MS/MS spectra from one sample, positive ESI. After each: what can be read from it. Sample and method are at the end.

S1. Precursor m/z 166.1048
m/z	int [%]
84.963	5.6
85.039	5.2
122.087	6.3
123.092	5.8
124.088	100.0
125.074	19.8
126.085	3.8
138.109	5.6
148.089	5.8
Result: Unknown. Elutes at 7.4 min.

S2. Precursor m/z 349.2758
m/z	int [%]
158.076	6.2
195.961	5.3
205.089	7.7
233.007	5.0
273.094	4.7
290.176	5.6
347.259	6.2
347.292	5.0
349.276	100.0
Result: Tentative composition C22H37O3+. This scan alone may not settle the call. Elutes at 7.6 min.

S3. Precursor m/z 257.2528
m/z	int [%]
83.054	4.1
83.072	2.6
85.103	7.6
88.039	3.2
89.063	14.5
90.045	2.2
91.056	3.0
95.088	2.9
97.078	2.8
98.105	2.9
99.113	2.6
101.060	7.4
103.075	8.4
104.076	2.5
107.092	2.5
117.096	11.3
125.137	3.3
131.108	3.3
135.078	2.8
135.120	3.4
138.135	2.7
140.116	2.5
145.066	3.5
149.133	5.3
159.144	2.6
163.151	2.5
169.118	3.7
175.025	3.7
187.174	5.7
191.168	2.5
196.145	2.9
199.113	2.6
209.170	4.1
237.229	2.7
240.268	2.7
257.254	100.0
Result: No annotation. Elutes at 7.5 min.

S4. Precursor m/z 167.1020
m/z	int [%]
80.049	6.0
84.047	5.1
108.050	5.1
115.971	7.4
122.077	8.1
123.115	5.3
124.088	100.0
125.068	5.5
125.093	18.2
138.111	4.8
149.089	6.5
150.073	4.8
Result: Tentative composition C8H12N3O+. The selected precursor is its M+1 isotope peak. Elutes at 7.4 min.

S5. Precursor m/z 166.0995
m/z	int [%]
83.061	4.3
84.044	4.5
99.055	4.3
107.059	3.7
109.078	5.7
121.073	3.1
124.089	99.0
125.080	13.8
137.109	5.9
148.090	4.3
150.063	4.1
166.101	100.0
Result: Neutral losses: C2H2O to 124.089. Formula candidates: C6H17NO2P+, score 0.13. Elutes at 7.7 min.

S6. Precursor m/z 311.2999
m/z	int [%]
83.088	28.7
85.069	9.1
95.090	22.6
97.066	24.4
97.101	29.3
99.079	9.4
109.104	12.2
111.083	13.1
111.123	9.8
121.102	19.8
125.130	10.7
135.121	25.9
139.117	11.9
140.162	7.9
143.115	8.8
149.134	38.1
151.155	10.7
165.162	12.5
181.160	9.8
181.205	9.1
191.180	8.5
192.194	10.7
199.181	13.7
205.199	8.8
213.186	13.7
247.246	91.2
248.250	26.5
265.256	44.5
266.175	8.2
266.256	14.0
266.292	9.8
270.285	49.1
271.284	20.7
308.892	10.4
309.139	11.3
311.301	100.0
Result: Neutral losses: C2H6O to 265.256. Low-mass fragments fit 97.101 C7H13+, 97.066 C6H9O+. Elutes at 7.5 min.

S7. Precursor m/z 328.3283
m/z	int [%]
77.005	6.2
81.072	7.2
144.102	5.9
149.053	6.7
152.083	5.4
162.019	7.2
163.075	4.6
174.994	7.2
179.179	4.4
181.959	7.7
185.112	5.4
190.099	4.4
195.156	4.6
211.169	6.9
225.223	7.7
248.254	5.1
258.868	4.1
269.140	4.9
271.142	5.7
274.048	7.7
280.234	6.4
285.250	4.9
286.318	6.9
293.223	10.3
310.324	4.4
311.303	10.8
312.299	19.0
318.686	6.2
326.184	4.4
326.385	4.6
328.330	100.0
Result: Neutral losses: NH3 to 311.303, C2H2O to 286.318. Elutes at 7.3 min.

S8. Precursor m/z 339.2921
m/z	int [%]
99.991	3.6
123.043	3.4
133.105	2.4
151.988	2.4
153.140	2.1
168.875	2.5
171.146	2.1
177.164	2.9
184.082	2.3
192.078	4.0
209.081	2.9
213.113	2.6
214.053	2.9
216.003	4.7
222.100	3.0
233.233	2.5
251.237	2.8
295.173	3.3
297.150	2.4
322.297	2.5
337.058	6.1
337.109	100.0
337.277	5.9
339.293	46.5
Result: Tentative composition C21H39O3+. This scan alone may not settle the call. Some main peaks are unassigned, so the spectrum may be mixed. Elutes at 7.4 min.

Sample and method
Species: Homo sapiens
Acquired on: impact
Preparation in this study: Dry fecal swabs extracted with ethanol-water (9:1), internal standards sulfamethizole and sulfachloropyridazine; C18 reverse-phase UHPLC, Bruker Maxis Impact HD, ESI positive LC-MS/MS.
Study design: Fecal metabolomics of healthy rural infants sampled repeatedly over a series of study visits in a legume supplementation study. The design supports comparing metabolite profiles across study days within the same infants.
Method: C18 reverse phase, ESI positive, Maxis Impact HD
Clinical group: healthy
Material: feces
Time: day 12
Extract: ethanol-water (9:1)
Project: Malawi Legume Study
